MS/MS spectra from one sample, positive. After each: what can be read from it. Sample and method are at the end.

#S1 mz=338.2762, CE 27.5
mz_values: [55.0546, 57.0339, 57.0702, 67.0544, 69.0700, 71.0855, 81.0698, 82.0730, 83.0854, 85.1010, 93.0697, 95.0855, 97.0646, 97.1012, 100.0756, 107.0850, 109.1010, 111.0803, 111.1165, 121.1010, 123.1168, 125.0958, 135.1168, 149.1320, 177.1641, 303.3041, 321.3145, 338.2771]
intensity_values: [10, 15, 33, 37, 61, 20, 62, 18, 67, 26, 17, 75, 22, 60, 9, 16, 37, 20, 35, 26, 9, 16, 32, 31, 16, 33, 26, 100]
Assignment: A weak lead: MG 18:2, C21H38O4, [M+H-H2O]+. What was isolated is the M+1 isotope of that ion. (p = 0.65) The spectrum may be mixed. Retention time: 14.0 min.

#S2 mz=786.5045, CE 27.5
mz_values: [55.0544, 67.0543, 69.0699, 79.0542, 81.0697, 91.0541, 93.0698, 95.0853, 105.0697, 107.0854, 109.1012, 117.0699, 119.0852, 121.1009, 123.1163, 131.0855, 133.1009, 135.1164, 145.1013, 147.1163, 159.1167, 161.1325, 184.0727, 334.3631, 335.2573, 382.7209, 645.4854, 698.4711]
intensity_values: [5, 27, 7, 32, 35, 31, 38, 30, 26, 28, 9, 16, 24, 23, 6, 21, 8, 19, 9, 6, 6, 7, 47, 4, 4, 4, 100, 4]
assignment: ["C4H7+", "C5H7+", "C5H9+", "C6H7+", "C6H9+", "C7H7+", "C7H9+", "C7H11+", "C8H9+", "C8H11+", "C8H13+", "C9H9+", "C9H11+", "C9H13+", "C9H15+", "C10H11+", "C10H13+", "C10H15+", "C11H13+", "C11H15+", "C12H15+", "C12H17+", null, null, "C21H35O3+", null, null, null]
Assignment: Ion formula C45H73NO8P+; adduct and structure open. Class: Glycerophospholipids. (p = 1.00). Retention time: 13.9 min.

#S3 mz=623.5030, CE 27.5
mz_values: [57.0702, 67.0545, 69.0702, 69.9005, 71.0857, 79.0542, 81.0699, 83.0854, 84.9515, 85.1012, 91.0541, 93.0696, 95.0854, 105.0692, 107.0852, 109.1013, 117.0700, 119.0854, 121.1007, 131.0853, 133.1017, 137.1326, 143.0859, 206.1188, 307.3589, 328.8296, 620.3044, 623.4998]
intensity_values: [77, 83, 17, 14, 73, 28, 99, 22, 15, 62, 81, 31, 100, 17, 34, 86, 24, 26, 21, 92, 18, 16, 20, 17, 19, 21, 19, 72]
assignment: ["C4H9+", "C5H7+", "C5H9+", null, "C5H11+", "C6H7+", "C6H9+", "C6H11+", null, "C6H13+", "C7H7+", "C7H9+", "C7H11+", "C8H9+", "C8H11+", "C8H13+", "C9H9+", "C9H11+", "C9H13+", "C10H11+", "C10H13+", "C10H17+", "C11H11+", null, null, null, null, "C41H67O4+ precursor"]
Assignment: Ion formula probably C41H67O4+. Retention time: 13.7 min.

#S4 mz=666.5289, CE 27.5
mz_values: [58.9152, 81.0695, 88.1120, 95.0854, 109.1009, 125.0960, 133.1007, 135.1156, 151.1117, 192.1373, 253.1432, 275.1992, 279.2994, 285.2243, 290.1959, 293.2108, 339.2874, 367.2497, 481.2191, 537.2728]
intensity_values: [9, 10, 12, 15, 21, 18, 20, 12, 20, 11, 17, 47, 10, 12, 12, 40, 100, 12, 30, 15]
assignment: [null, "C6H9+", null, "C7H11+", "C8H13+", "C8H13O+", "C10H13+", "C10H15+", "C10H15O+", "C12H18NO+", "C14H21O4+", "C18H27O2+", null, null, "C14H28NO5+", "C18H29O3+", null, null, null, null]
Assignment: Ion formula probably C39H72NO7+. (p = 0.55). Retention time: 13.9 min.

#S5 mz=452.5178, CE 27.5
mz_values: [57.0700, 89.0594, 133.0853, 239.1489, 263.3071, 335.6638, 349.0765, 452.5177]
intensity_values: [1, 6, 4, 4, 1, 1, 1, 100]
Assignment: Small ions: 133.0853 C6H13O3+, 89.0594 C4H9O2+, 57.0700 C4H9+. No confident formula. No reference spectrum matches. Retention time: 13.6 min.

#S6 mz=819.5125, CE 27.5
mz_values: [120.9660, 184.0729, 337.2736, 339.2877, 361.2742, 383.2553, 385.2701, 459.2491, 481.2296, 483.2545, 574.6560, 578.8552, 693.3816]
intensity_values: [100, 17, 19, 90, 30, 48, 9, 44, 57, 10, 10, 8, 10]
assignment: [null, null, "C21H37O3+", null, "C23H37O3+", null, null, null, null, null, null, null, null]
Assignment: Ion formula probably C44H77NaO10P+. (p = 0.73). Retention time: 13.6 min.

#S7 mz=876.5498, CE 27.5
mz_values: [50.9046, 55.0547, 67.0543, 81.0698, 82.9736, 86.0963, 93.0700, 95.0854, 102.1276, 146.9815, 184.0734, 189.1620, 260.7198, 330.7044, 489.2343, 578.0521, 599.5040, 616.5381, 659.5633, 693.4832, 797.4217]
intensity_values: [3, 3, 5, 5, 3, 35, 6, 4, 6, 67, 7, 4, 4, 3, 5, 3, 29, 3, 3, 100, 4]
assignment: [null, null, "C5H7+", "C6H9+", null, "C5H12N+", "C7H9+", null, "C6H16N+", "C2H5NaO4P+", null, null, null, null, null, null, "C39H67O4+", null, null, null, null]
Assignment: A weak lead: PC 42:10, C50H80NO8P, [M+Na]+. (p = 0.62). Retention time: 13.9 min.

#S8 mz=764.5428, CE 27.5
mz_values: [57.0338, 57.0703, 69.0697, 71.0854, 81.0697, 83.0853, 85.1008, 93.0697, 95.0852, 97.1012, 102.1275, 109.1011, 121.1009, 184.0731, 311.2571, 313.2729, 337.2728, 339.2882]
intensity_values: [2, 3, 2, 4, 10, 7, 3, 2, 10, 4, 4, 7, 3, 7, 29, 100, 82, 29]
assignment: [null, null, null, null, "C6H9+", "C6H11+", null, null, "C7H11+", null, null, "C8H13+", null, null, "C19H35O3+", "C19H37O3+", "C21H37O3+", "C21H39O3+"]
Assignment: Ion formula probably C40H79NO10P+. (p = 0.74). Retention time: 13.8 min.

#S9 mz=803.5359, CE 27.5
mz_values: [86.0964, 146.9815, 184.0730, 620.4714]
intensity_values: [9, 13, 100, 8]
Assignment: Ion formula C44H78NNaO8P+; adduct and structure open. What was isolated is the M+1 isotope of that ion. (p = 0.97). Retention time: 13.6 min.

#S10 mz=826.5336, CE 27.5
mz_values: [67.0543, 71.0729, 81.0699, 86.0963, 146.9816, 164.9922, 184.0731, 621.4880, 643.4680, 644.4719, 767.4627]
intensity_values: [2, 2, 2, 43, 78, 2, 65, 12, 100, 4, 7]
assignment: [null, null, null, "C5H12N+", "C2H5NaO4P+", null, null, "C41H65O4+", null, null, "C43H69NaO8P+ (loss of C3H9N)"]
Assignment: Ion C46H78NNaO8P+, likely [M+Na]+ of C46H78NO8P; structure open. (p = 0.87). Retention time: 13.7 min.

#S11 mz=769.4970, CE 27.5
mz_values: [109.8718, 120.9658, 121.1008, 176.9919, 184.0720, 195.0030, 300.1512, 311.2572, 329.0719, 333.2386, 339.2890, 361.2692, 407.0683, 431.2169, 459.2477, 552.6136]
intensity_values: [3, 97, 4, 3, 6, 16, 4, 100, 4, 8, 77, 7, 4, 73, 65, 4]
assignment: [null, null, null, null, null, "C3H9NaO6P+", null, "C19H35O3+", null, "C19H34NaO3+", "C21H39O3+", null, null, "C19H37NaO7P+", "C21H41NaO7P+", null]
Assignment: Ion formula probably C40H75NaO10P+. (p = 0.69). Retention time: 13.6 min.

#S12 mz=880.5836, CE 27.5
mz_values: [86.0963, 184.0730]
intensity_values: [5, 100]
assignment: ["C5H12N+", null]
Assignment: Ion formula probably C52H83NO8P+. (p = 0.74). Retention time: 13.8 min.

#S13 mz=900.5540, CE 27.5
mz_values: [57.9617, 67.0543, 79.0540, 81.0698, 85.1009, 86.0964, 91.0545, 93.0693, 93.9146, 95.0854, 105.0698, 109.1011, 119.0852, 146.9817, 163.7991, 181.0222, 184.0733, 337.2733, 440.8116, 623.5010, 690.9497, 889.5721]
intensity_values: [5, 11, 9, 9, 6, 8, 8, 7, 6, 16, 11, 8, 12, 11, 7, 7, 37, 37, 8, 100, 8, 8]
assignment: [null, "C5H7+", "C6H7+", "C6H9+", "C6H13+", null, "C7H7+", "C7H9+", null, "C7H11+", "C8H9+", "C8H13+", "C9H11+", null, null, null, null, "C21H37O3+", null, null, null, null]
Assignment: Ion formula probably C47H83NO13P+. A better scan would help confirm this. (p = 0.80). Retention time: 13.7 min.

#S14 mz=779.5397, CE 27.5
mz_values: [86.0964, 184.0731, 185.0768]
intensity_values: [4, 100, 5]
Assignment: Probably PC 36:6, C44H76NO8P, as [M+H]+. What was isolated is the M+1 isotope of that ion. (p = 0.80). Retention time: 13.9 min.

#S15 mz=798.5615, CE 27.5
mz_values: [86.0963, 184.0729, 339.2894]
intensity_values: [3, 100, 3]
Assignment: Ion C44H81NO9P+, likely [M+H]+ of C44H80NO9P; structure open. Class: Glycerophospholipids. (p = 0.80). Retention time: 13.9 min.

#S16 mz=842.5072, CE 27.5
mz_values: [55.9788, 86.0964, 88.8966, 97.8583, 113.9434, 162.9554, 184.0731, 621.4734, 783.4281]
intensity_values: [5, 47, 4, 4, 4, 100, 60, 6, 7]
assignment: [null, "C5H12N+", null, null, null, "C2H5KO4P+", null, null, null]
Assignment: Probably PC 38:7, C46H78NO8P, as [M+K]+. Another ion of the same compound would help confirm this. (p = 0.89). Retention time: 13.9 min.

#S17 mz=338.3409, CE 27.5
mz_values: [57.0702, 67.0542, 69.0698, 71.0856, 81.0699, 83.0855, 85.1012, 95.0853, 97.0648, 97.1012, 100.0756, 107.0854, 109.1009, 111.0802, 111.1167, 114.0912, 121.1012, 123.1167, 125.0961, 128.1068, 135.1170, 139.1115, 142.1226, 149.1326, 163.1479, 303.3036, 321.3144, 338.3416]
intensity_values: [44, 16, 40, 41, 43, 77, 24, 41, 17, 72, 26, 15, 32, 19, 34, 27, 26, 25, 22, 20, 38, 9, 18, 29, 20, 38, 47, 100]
assignment: ["C4H9+", "C5H7+", "C5H9+", "C5H11+", "C6H9+", "C6H11+", "C6H13+", "C7H11+", "C6H9O+", "C7H13+", "C5H10NO+", "C8H11+", "C8H13+", "C7H11O+", "C8H15+", "C6H12NO+", "C9H13+", "C9H15+", "C8H13O+", "C7H14NO+", "C10H15+", "C9H15O+ (loss of C13H29N)", "C8H16NO+ (loss of C14H28)", "C11H17+ (loss of C11H27NO)", "C12H19+ (loss of C10H25NO)", "C22H39+ (loss of H2O + NH3)", "C22H41O+ (loss of NH3)", "C22H44NO+ precursor"]
Assignment: Ion C22H44NO+, likely [M+H]+ of C22H43NO; structure open. (p = 0.95). Retention time: 13.5 min.

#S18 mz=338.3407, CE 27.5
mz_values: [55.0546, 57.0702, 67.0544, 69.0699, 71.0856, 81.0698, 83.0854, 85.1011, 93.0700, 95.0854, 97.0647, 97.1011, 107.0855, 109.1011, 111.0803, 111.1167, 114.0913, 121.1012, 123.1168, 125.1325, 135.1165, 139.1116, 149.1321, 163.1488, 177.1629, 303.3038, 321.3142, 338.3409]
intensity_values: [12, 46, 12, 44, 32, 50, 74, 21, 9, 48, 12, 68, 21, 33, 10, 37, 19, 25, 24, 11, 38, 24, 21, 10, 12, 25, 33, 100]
assignment: ["C4H7+", "C4H9+", "C5H7+", "C5H9+", "C5H11+", "C6H9+", "C6H11+", "C6H13+", "C7H9+", "C7H11+", "C6H9O+", "C7H13+", "C8H11+", "C8H13+", "C7H11O+", "C8H15+", "C6H12NO+", "C9H13+", "C9H15+", "C9H17+", "C10H15+", "C9H15O+ (loss of C13H29N)", "C11H17+ (loss of C11H27NO)", "C12H19+ (loss of C10H25NO)", "C13H21+ (loss of C9H23NO)", "C22H39+ (loss of H2O + NH3)", "C22H41O+ (loss of NH3)", "C22H44NO+ precursor"]
Assignment: Ion C22H44NO+, likely [M+H]+ of C22H43NO; structure open. (p = 0.95). Retention time: 13.9 min.

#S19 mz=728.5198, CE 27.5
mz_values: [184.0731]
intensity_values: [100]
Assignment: Ion C40H75NO8P+, likely [M+H]+ of C40H74NO8P; structure open. (p = 0.89). Retention time: 13.7 min.

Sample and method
Instrument: Thermo Q Exactive Orbitrap
Run details: method: positive mode; run type: pooled QC; chromatography: Reversed phase; Imtakt Cadenza CD-C18 (150 x 2.1mm, 3um); genotype: CHCHD10 S55L Het; sample source: Heart; treatment: Control Diet
Data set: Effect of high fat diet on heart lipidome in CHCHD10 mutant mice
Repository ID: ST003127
